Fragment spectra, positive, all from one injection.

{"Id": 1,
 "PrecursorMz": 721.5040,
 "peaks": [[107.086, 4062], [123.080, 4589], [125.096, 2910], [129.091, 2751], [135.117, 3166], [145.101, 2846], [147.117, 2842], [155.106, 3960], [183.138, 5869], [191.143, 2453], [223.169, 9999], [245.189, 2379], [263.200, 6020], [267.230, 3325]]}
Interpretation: Small ions: 107.086 C8H11+. Observed at 16.9 min.

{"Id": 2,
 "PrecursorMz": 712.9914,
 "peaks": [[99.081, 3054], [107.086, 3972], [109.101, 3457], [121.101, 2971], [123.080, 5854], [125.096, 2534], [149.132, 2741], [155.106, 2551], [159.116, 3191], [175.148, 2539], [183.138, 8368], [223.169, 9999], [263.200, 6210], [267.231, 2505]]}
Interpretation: Small ions: 109.101 C8H13+, 107.086 C8H11+. Observed at 16.9 min.

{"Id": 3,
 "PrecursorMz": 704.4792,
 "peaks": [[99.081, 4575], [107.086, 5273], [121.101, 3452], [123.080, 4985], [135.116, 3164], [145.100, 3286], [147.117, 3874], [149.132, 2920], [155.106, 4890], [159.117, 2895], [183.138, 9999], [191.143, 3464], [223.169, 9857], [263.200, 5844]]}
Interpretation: Small ions: 107.086 C8H11+, 99.081 C6H11O+. Observed at 16.9 min.

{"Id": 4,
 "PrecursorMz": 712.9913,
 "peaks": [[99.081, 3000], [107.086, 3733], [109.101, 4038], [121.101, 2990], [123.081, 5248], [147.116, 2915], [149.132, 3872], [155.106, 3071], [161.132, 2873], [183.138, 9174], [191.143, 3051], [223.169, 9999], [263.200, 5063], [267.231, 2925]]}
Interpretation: Small ions: 109.101 C8H13+, 107.086 C8H11+, 99.081 C6H11O+. Observed at 16.9 min.

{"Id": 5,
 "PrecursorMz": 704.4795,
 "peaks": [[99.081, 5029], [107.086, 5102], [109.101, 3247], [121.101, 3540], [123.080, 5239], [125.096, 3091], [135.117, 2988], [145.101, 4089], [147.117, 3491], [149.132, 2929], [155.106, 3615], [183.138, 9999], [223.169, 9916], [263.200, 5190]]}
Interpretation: Small ions: 109.101 C8H13+, 107.086 C8H11+, 99.081 C6H11O+. Observed at 16.9 min.

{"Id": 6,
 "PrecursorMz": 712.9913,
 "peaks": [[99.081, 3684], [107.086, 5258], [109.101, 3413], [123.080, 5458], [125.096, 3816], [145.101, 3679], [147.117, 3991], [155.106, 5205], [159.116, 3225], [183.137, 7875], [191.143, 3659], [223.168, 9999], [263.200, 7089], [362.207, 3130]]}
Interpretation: Small ions: 109.101 C8H13+, 107.086 C8H11+, 99.081 C6H11O+. Observed at 16.9 min.

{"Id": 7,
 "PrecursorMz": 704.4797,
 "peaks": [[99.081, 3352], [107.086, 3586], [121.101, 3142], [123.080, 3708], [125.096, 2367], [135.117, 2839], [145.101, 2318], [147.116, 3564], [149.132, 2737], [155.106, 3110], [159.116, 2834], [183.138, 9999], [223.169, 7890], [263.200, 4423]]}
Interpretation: Small ions: 107.086 C8H11+, 99.081 C6H11O+. Observed at 16.9 min.

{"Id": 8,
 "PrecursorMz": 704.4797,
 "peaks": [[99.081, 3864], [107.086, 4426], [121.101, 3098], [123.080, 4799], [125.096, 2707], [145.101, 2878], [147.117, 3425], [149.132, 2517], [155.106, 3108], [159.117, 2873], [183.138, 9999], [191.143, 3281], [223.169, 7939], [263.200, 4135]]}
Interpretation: Small ions: 107.086 C8H11+, 99.081 C6H11O+. Observed at 17.0 min.

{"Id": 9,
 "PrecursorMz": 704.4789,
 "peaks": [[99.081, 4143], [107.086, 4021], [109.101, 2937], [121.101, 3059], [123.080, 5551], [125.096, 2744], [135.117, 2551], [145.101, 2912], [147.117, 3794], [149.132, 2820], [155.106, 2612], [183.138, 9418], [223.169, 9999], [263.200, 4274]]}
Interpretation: Small ions: 109.101 C8H13+, 107.086 C8H11+, 99.081 C6H11O+. Observed at 17.0 min.

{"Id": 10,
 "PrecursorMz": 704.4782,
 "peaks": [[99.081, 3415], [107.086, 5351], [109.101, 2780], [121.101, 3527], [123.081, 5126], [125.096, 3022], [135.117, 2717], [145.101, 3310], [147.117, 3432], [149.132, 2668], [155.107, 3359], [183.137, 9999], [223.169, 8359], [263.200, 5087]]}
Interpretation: Small ions: 109.101 C8H13+, 107.086 C8H11+, 99.081 C6H11O+. Observed at 17.0 min.

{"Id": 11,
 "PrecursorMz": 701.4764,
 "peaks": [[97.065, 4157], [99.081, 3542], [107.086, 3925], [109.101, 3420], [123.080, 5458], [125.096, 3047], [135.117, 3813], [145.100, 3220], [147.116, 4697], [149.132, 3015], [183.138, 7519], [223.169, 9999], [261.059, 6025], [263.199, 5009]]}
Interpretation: Small ions: 109.101 C8H13+, 107.086 C8H11+, 99.081 C6H11O+, 97.065 C6H9O+. Observed at 17.1 min.

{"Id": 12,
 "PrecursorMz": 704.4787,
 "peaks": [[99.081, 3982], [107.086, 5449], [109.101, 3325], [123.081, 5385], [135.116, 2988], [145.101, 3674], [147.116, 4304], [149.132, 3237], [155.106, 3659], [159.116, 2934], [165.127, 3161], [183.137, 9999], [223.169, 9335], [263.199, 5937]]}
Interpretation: Small ions: 109.101 C8H13+, 107.086 C8H11+, 99.081 C6H11O+. Observed at 17.1 min.

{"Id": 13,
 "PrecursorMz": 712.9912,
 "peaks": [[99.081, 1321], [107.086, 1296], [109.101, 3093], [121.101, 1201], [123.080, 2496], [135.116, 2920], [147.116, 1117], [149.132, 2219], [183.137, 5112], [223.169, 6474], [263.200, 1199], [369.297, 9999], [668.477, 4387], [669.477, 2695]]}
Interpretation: Small ions: 109.101 C8H13+, 107.086 C8H11+, 99.081 C6H11O+. Observed at 17.1 min.

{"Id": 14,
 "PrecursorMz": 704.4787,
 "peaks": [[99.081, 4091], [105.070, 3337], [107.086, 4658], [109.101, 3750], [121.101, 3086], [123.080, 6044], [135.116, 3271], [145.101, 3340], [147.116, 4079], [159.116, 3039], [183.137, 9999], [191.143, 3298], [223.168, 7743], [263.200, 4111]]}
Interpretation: Small ions: 109.101 C8H13+, 107.086 C8H11+, 105.070 C8H9+, 99.081 C6H11O+. Observed at 17.1 min.

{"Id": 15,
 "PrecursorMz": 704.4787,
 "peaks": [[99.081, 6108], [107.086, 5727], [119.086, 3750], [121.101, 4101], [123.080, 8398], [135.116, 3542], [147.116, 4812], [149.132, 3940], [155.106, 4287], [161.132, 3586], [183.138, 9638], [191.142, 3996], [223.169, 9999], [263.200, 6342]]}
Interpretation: Small ions: 119.086 C9H11+, 107.086 C8H11+, 99.081 C6H11O+. Observed at 17.1 min.

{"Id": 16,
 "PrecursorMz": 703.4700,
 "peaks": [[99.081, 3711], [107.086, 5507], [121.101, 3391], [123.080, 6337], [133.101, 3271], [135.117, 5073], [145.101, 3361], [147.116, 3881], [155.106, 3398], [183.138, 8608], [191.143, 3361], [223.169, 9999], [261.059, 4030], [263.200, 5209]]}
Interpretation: Small ions: 107.086 C8H11+, 99.081 C6H11O+. Observed at 17.1 min.

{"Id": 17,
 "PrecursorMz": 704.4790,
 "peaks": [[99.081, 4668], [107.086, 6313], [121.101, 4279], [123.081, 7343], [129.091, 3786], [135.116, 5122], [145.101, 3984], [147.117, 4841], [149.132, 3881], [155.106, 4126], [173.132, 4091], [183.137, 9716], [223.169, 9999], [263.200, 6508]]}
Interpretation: Small ions: 107.086 C8H11+, 99.081 C6H11O+. Observed at 17.1 min.

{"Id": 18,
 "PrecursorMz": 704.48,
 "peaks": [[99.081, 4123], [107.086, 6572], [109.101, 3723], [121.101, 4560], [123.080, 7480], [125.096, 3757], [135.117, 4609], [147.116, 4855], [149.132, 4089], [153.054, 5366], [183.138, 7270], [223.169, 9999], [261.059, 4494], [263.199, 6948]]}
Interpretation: Small ions: 109.101 C8H13+, 107.086 C8H11+, 99.081 C6H11O+. Observed at 17.1 min.

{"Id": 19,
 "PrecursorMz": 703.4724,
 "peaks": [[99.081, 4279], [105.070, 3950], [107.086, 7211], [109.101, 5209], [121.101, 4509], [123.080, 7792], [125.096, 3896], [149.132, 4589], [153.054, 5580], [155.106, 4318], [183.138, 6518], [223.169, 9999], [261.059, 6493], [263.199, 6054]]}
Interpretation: Small ions: 109.101 C8H13+, 107.086 C8H11+, 105.070 C8H9+, 99.081 C6H11O+. Observed at 17.2 min.

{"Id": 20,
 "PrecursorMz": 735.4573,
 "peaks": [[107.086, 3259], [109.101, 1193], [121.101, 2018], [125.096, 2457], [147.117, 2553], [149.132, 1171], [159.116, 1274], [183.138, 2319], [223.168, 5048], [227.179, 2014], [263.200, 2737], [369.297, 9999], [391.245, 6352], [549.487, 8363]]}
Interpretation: Small ions: 109.101 C8H13+, 107.086 C8H11+. Observed at 17.2 min.

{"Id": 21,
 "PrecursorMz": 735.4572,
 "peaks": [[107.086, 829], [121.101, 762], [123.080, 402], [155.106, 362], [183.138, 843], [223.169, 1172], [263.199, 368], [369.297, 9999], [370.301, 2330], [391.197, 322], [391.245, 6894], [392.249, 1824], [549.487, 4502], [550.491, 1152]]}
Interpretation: Small ions: 107.086 C8H11+. Observed at 17.2 min.

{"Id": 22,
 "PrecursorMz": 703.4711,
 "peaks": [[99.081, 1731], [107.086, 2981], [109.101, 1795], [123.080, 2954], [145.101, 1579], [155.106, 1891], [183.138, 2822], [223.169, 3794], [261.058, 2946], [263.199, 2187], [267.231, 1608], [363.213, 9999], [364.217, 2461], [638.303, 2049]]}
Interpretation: Small ions: 109.101 C8H13+, 107.086 C8H11+, 99.081 C6H11O+. Observed at 17.3 min.

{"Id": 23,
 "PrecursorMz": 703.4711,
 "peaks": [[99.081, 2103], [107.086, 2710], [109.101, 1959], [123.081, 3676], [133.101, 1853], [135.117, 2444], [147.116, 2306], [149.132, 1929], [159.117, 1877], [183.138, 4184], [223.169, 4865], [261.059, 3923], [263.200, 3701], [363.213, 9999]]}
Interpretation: Small ions: 109.101 C8H13+, 107.086 C8H11+, 99.081 C6H11O+. Observed at 17.3 min.

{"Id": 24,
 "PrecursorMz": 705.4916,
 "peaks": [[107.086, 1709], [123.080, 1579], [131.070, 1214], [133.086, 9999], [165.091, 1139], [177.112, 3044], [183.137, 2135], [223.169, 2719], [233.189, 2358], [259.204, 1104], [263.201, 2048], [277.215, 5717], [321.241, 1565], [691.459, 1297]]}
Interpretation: Small ions: 107.086 C8H11+. Observed at 17.6 min.

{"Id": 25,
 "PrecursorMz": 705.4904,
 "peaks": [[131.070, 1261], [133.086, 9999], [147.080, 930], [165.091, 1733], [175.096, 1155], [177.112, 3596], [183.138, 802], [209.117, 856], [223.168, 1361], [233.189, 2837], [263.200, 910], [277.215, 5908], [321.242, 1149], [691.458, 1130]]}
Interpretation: Unassigned. Observed at 17.6 min.

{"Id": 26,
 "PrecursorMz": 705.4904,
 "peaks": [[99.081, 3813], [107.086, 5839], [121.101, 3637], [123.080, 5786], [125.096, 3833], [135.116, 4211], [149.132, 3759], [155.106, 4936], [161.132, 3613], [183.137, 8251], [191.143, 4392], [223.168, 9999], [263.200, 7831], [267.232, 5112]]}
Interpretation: Small ions: 107.086 C8H11+, 99.081 C6H11O+. Observed at 17.6 min.

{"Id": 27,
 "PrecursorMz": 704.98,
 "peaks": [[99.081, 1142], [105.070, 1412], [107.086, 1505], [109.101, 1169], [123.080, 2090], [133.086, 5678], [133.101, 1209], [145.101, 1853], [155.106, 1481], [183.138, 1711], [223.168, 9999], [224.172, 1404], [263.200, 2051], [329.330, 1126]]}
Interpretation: Small ions: 109.101 C8H13+, 107.086 C8H11+, 105.070 C8H9+, 99.081 C6H11O+. Observed at 19.0 min.

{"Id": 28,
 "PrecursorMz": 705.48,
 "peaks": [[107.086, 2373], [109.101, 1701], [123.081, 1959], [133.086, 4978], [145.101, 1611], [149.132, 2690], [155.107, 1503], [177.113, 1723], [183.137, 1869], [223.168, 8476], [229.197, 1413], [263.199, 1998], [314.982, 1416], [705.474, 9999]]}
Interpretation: Small ions: 107.086 C8H11+. Observed at 19.0 min.

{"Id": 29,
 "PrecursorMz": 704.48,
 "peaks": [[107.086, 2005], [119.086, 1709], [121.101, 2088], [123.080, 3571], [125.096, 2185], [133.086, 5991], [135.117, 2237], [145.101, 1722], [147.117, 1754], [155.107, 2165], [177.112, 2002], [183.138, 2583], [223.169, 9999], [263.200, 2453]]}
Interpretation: Small ions: 119.086 C9H11+, 107.086 C8H11+. Observed at 19.0 min.

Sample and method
Organism or sample type: Theonella swinhoei
Mass spectrometer: Q Exactive
Preparation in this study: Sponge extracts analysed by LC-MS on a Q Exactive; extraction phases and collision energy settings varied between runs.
Data set: Theonella swinhoei (white chemotype)
